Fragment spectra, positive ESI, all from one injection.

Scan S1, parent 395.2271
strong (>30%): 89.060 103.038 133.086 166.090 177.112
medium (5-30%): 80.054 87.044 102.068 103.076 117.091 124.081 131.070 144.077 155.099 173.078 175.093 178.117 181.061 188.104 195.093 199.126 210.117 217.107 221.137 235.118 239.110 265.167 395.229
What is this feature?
Tentative composition C18H35O9+. This ion alone may not settle the call. (p = 0.56). It comes off at 193 s.
Peaks: 395.229 C18H35O9+ precursor; 235.118 C10H19O6+; 221.137 C10H21O5+; 217.107 C10H17O5+; 177.112 C8H17O4+; 133.086 C6H13O3+; 131.070 C6H11O3+; 117.091 C6H13O2+; 103.038 C4H7O3+; 89.060 C4H9O2+; 87.044 C4H7O2+

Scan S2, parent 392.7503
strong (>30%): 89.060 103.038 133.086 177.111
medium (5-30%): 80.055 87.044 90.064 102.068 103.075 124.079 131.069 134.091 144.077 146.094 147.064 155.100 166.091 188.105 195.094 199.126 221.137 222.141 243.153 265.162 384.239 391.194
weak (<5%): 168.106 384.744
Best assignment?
Low-mass fragments fit 103.075 C5H11O2+, 103.038 C4H7O3+, 89.060 C4H9O2+, 87.044 C4H7O2+. It comes off at 193 s.

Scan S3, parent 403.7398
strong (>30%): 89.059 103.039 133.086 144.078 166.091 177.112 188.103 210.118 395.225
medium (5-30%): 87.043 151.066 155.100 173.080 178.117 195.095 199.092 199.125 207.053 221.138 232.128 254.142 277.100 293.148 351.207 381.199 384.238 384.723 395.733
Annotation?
Low-mass fragments fit 133.086 C6H13O3+, 103.039 C4H7O3+, 89.059 C4H9O2+, 87.043 C4H7O2+. It comes off at 193 s.

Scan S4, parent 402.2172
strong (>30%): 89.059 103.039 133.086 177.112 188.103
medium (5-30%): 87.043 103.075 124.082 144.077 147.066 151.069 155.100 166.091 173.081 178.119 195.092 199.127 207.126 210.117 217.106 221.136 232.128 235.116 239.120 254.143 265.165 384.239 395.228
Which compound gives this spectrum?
Probably not a sample metabolite as such: magnesium adduct ion, MgC12H34N4O9+. (p = 0.68). It comes off at 193 s.

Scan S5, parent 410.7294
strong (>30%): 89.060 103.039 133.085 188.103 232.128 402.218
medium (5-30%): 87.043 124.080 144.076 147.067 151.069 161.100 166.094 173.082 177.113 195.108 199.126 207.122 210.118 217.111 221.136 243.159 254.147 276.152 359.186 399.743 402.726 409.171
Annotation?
Low-mass fragments fit 144.076 C5H10N3O2+, 103.039 C4H7O3+, 89.060 C4H9O2+, 87.043 C4H7O2+. It comes off at 194 s.

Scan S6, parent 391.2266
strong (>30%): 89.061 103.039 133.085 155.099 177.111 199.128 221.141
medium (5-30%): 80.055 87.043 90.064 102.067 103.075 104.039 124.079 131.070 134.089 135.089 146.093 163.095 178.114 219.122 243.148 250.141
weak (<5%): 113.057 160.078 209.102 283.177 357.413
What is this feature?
Probably not a sample metabolite as such: magnesium adduct ion, MgC14H36N2O7Na+. (p = 0.58). It comes off at 194 s.

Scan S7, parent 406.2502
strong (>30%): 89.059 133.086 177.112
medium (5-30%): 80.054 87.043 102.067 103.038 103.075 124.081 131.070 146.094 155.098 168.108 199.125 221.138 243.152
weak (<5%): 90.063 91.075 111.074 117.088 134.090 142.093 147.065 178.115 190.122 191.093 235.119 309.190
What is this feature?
Low-mass fragments fit 103.038 C4H7O3+, 89.059 C4H9O2+, 87.043 C4H7O2+. It comes off at 195 s.

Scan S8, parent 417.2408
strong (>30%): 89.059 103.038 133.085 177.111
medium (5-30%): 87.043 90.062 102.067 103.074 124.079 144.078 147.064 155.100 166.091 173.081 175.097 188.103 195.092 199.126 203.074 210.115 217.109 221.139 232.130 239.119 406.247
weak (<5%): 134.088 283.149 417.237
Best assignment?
Low-mass fragments fit 103.038 C4H7O3+, 89.059 C4H9O2+. It comes off at 195 s.

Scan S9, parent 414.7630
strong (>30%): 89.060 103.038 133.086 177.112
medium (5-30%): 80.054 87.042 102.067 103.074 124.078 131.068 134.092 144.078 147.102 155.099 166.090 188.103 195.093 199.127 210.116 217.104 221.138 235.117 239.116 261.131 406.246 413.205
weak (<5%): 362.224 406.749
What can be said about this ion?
Low-mass fragments fit 147.102 C7H15O3+, 133.086 C6H13O3+, 103.038 C4H7O3+, 89.060 C4H9O2+. It comes off at 195 s.

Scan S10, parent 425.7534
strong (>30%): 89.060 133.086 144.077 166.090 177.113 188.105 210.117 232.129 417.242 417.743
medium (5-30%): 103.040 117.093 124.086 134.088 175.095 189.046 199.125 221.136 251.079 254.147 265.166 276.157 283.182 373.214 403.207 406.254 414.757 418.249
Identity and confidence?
Low-mass fragments fit 133.086 C6H13O3+, 124.086 C6H10N3+, 103.040 C4H7O3+, 89.060 C4H9O2+. It comes off at 195 s.

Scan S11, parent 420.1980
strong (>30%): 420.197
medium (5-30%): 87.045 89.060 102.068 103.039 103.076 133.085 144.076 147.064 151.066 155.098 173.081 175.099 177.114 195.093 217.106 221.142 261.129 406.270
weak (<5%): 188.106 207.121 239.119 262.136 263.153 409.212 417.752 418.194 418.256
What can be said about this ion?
Low-mass fragments fit 144.076 C5H10N3O2+, 103.076 C5H11O2+, 103.039 C4H7O3+, 89.060 C4H9O2+. It comes off at 196 s.

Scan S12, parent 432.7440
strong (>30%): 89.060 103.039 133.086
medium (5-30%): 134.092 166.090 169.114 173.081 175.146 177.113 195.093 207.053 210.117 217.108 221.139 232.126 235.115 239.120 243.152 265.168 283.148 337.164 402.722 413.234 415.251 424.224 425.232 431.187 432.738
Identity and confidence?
Low-mass fragments fit 133.086 C6H13O3+, 103.039 C4H7O3+, 89.060 C4H9O2+. It comes off at 197 s.

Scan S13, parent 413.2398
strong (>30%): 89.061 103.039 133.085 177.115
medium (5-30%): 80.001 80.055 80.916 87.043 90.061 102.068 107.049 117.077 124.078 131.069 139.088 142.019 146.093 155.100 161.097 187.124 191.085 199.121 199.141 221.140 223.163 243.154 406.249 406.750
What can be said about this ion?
Tentative composition C18H37O10+. A better scan would help confirm this. It comes off at 197 s.

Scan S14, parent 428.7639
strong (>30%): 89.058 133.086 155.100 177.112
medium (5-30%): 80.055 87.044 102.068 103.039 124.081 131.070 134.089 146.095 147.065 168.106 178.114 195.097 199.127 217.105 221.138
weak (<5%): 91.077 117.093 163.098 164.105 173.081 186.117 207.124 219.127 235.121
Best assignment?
Low-mass fragments fit 133.086 C6H13O3+, 103.039 C4H7O3+, 89.058 C4H9O2+, 87.044 C4H7O2+. It comes off at 198 s.

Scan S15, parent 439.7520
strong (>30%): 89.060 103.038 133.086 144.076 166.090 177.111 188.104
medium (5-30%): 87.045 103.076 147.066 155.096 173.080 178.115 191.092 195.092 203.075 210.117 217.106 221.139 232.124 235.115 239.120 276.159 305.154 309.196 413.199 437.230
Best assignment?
Low-mass fragments fit 144.076 C5H10N3O2+, 133.086 C6H13O3+, 103.076 C5H11O2+, 103.038 C4H7O3+, 89.060 C4H9O2+. It comes off at 198 s.

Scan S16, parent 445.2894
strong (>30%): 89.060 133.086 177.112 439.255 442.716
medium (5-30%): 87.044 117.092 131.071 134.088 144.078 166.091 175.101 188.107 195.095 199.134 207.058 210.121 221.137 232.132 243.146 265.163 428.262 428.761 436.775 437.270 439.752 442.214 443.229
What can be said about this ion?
Neutral losses: NH3 to 428.262. Low-mass fragments fit 131.071 C6H11O3+, 117.092 C6H13O2+, 89.060 C4H9O2+, 87.044 C4H7O2+. It comes off at 198 s.

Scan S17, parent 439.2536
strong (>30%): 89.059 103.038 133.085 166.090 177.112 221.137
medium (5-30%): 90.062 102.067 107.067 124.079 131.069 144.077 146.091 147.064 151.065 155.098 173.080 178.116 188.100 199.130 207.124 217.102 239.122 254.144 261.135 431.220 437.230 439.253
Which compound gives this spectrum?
Tentative composition C20H39O10+. (p = 0.63). It comes off at 199 s.
Peaks: 439.253 C20H39O10+ precursor; 221.137 C10H21O5+; 177.112 C8H17O4+; 173.080 C8H13O4+; 133.085 C6H13O3+; 103.038 C4H7O3+; 89.059 C4H9O2+
Ranked candidates for C20H38O10 [M+H]+: C#COCCOCCOCCOCCOCCOCCOCCOCCOCCO: 10%; C1COCCOCC(C2COCCOCCOCCOCCO2)OCCOCCO1: 7%; none of these: 83%

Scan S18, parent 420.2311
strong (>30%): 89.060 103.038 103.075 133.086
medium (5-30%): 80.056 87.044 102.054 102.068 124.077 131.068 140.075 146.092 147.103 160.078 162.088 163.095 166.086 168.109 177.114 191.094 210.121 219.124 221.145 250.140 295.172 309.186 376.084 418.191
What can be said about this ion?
Low-mass fragments fit 103.038 C4H7O3+, 102.054 C4H8NO2+, 89.060 C4H9O2+, 87.044 C4H7O2+. It comes off at 199 s.

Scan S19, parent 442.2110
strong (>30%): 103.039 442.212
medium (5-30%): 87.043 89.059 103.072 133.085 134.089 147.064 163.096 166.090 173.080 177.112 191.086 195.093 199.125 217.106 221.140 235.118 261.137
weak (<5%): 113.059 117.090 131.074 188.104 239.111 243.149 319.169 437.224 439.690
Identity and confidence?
Low-mass fragments fit 103.039 C4H7O3+, 89.059 C4H9O2+, 87.043 C4H7O2+. It comes off at 199 s.

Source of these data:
Organism or sample type: Homo sapiens
MS platform: maXis
Study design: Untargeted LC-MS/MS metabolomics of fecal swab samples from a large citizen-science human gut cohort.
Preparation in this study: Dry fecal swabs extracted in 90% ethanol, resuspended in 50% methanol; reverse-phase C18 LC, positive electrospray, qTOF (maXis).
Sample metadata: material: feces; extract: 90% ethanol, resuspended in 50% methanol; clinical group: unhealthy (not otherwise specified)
Study: AmericanGut3K dataset
